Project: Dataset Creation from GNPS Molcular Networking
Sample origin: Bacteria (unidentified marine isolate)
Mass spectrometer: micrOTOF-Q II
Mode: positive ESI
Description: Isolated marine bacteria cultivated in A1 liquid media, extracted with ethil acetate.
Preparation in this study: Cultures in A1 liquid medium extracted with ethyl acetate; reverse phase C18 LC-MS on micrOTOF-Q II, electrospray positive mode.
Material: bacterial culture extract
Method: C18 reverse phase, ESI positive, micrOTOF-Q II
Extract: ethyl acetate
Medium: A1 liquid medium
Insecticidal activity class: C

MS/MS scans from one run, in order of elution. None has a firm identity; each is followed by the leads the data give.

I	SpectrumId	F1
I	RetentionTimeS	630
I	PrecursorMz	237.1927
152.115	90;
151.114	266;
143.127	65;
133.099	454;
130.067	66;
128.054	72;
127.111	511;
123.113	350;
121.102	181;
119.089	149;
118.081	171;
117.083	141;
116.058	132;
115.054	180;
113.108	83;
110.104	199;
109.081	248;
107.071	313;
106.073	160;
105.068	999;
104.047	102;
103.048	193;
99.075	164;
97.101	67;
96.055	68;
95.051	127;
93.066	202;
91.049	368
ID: By mass alone: 113.108 C6H13N2+, 97.101 C7H13+. Formula: undetermined. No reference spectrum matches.

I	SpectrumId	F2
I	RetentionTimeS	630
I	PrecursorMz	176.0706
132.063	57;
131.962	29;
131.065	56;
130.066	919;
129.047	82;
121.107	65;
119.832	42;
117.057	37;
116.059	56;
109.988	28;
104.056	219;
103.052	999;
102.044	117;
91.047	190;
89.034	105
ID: Mass differences fit CH2O2 to 130.066. Formula candidates: C10H10NO2+ 0.93. If right, neutral C10H9NO2, [M+H]+. If C10H10NO2+: fragment formulas: 130.066 C9H8N+, 103.052 C8H7+. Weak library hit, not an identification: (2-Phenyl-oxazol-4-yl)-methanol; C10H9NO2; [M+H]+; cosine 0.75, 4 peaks.

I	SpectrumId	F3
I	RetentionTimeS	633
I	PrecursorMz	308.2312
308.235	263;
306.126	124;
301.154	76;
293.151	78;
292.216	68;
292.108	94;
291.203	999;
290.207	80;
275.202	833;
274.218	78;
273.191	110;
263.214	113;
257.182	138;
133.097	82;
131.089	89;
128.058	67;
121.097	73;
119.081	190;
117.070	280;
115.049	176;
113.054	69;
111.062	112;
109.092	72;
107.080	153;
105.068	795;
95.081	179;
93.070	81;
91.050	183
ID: Mass differences fit NH3 to 291.203, H2O + NH3 to 273.191. By mass alone: 93.070 C7H9+. Formula: undetermined. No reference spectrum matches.

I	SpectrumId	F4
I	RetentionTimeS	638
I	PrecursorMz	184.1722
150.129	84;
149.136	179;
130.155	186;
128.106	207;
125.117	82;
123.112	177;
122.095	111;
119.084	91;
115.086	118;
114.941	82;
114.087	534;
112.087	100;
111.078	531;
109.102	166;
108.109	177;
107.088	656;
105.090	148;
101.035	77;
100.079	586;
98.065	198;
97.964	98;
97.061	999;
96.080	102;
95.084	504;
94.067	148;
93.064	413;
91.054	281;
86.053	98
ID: Mass differences fit H2O + NH3 to 149.136. By mass alone: 109.102 C8H13+. Formula: undetermined. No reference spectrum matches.

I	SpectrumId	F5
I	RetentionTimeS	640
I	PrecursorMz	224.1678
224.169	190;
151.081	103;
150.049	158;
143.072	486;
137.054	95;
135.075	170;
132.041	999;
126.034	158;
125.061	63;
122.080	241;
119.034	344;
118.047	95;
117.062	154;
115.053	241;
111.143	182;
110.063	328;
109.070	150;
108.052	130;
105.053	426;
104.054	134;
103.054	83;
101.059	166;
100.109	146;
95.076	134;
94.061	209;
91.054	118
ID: By mass alone: 125.061 C7H9O2+. Formula: undetermined. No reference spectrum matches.

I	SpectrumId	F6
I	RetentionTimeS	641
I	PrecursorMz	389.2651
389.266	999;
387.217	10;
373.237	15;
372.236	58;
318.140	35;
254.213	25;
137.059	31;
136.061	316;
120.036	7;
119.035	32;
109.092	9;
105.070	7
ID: Mass differences fit NH3 to 372.236. Formula candidates: C19H37N2O6+ 0.85. If C19H37N2O6+: fragments: 372.236 C19H34NO6+, 254.213 C15H28NO2+, 137.059 C8H9O2+, 136.061 C4H10NO4+, 119.035 C4H7O4+. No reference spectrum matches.

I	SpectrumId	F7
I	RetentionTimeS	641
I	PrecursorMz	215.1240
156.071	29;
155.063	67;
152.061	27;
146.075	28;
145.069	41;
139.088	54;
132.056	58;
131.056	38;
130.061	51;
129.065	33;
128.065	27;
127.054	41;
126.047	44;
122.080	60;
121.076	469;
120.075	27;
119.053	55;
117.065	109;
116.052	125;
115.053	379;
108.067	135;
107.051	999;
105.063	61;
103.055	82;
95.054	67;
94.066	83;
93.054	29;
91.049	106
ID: By mass alone: 94.066 C6H8N+. Formula candidates: C10H19N2OS+ 0.10. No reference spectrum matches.

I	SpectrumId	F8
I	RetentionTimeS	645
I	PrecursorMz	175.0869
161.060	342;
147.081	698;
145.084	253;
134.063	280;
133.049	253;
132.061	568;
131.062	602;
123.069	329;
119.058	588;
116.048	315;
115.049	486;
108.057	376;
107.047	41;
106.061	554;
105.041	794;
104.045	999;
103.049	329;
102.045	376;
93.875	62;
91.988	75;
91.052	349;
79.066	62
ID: C10H11N2O+; most likely C10H10N2O as [M+H]+. No structure assigned. Some main peaks are unassigned, so the spectrum may be mixed.

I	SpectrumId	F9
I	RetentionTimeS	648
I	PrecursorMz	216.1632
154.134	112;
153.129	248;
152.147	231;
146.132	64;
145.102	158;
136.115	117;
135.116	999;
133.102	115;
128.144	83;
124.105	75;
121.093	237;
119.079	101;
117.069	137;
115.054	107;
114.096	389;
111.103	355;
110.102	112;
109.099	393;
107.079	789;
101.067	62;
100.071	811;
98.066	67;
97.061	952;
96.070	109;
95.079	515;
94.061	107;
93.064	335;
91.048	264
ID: Mass differences fit CH2O2 + H2O to 152.147. Formula: undetermined. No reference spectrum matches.

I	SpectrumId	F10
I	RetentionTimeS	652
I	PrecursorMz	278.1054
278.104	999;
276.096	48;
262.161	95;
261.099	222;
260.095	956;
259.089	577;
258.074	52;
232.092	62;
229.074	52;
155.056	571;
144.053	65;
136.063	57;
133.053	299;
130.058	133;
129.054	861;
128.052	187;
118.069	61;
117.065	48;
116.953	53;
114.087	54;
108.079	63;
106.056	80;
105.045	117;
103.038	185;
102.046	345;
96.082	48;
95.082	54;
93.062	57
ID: Mass differences fit H2O to 260.095. By mass alone: 103.038 C4H7O3+. Formula candidates: C11H20NO5S+ 0.41. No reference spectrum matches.

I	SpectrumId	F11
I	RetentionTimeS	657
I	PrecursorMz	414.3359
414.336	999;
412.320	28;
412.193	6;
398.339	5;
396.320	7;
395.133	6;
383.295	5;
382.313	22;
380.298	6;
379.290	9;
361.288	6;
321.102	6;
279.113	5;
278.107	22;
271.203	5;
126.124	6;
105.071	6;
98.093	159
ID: C27H44NO2+; most likely C27H43NO2 as [M+H]+. No structure assigned.

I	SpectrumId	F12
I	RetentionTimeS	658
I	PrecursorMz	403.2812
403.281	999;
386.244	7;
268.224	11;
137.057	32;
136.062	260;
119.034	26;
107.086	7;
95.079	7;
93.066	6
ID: Formula candidates: C20H39N2O6+ 0.19. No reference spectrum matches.

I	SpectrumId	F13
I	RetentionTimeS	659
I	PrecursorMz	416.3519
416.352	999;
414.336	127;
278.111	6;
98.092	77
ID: Best ion formula, uncertain: C27H46NO2+.

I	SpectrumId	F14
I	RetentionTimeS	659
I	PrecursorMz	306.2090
291.196	106;
290.183	59;
289.197	211;
288.198	747 C18H26NO2+ (H2O lost);
287.140	123;
273.179	214;
272.170	164;
271.174	999;
269.178	88;
255.099	55;
133.102	116 C10H13+ (C8H15NO3 lost);
131.086	97 C10H11+ (C8H17NO3 lost);
130.054	58;
128.100	53;
121.095	134;
119.087	67;
114.090	68 C6H12NO+ (C12H16O2 lost);
111.120	75;
110.101	53;
109.099	657 C8H13+ (C10H15NO3 lost);
107.084	151 C8H11+ (C10H17NO3 lost);
105.069	269 C8H9+;
100.069	140;
97.101	84 C7H13+;
95.084	295 C7H11+;
93.065	140;
92.058	73;
91.052	108 C7H7+
ID: Best ion formula, uncertain: C18H28NO3+. (p = 0.58)

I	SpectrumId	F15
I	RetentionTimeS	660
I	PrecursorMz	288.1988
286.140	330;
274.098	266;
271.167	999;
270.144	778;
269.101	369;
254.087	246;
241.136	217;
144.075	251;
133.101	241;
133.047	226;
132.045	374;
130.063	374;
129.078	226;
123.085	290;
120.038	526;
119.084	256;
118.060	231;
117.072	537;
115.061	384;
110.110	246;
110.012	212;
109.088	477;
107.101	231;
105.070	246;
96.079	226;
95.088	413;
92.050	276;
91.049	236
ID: Formula: undetermined. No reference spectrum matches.

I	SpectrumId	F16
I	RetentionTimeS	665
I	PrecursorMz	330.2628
328.187	65;
295.242	43;
294.238	250;
293.230	51;
292.227	101;
278.218	148;
277.217	999 C18H29O2+ (2 H2O + NH3 lost);
276.226	272;
275.193	91;
260.210	41;
259.205	325 C18H27O+ (H9NO3 lost);
145.098	63;
137.086	39;
133.100	44 C10H13+ (C8H23NO4 lost);
131.086	55 C10H11+ (C8H25NO4 lost);
121.096	173;
120.086	43;
119.085	132 C9H11+;
117.066	97;
109.095	203;
107.087	360 C8H11+;
106.076	38;
105.068	230 C8H9+;
103.061	51;
97.056	57;
95.083	218;
93.064	177;
91.050	202
ID: Best ion formula, uncertain: C18H36NO4+. (p = 0.64)

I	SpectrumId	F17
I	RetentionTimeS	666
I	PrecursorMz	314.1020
312.187	115;
297.110	51;
296.217	40;
280.224	53;
278.213	67;
277.223	139;
269.255	61;
263.193	84;
259.205	42;
177.055	88 C10H9O3+ (C7H7NO2 lost);
149.056	85;
143.084	37;
138.056	97 C7H8NO2+ (C10H8O3 lost);
135.116	37;
133.063	49 C9H9O+ (C8H7NO4 lost);
131.053	36;
121.063	131 C8H9O+ (C9H7NO4 lost);
120.044	999 C7H6NO+ (C10H10O4 lost);
117.060	42;
110.054	44;
109.107	57;
106.073	99;
105.067	769;
104.057	96;
103.052	543 C8H7+;
96.045	51 C5H6NO+;
95.082	37;
92.048	114 C6H6N+
ID: Best ion formula, uncertain: C17H16NO5+. (p = 0.58)

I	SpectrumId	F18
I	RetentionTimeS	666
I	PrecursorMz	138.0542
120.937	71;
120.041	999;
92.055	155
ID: Best ion formula, uncertain: C7H8NO2+.

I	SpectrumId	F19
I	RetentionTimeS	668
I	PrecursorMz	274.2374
203.175	80;
147.116	253 C11H15+ (C4H17NO3 lost);
142.124	156;
139.110	153 C9H15O+ (C6H17NO2 lost);
137.130	241 C10H17+ (C5H15NO3 lost);
135.119	109;
133.103	178;
128.110	124;
125.094	156 C8H13O+ (C7H19NO2 lost);
124.119	62;
123.116	615 C9H15+ (C6H17NO3 lost);
121.098	466;
119.086	268 C9H11+ (C6H21NO3 lost);
114.091	318;
112.077	94;
111.099	134;
110.107	67;
109.101	999 C8H13+ (C7H19NO3 lost);
108.091	70;
107.085	467 C8H11+ (C7H21NO3 lost);
105.068	658 C8H9+ (C7H23NO3 lost);
100.073	260;
98.092	73;
97.070	208;
96.085	94;
95.082	788;
93.065	150;
91.051	392
ID: Best ion formula, uncertain: C15H32NO3+. (p = 0.89)
